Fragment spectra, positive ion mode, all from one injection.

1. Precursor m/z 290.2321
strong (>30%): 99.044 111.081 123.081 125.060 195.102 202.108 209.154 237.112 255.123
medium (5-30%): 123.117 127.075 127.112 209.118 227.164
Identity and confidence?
Best ion formula, uncertain: C15H32NO4+. Confidence 0.61. Retention time: 2.2 min.
Peak assignments: 99.044: C5H7O2+; 111.081: C7H11O+; 123.117: C9H15+; 125.060: C7H9O2+; 127.075: C7H11O2+; 127.112: C8H15O+; 209.154: C13H21O2+ (C2H11NO2 lost); 227.164: C13H23O3+ (C2H9NO lost)

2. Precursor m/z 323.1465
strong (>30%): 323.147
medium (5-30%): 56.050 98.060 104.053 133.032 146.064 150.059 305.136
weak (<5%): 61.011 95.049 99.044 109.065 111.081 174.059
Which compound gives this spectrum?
Ion formula C15H24NaO6+; adduct and structure open. This scan alone may not settle the call. Retention time: 2.2 min.

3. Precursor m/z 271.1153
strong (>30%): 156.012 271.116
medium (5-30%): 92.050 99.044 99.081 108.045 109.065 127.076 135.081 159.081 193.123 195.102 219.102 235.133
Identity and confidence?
Best ion formula, uncertain: C11H20NaO6+. The call may need more than this one scan. Much of the strong signal is not assigned to this ion. Retention time: 2.2 min.

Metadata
Species: Homo sapiens
MS platform: Q Exactive
Sample metadata: material: vagina; clinical group: healthy; extract: ethanol-water (9:1); method: C18 positive ESI, Q Exactive
Project: Amerindians UrbanizationGradient
